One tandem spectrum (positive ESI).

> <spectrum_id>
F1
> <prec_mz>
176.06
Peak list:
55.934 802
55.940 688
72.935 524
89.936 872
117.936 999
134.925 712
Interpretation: Likely inorganic or metal-containing ion. A better scan would help confirm this. RT = 5.1 min

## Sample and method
Instrument: ABI Sciex 5600 TripleTOF
This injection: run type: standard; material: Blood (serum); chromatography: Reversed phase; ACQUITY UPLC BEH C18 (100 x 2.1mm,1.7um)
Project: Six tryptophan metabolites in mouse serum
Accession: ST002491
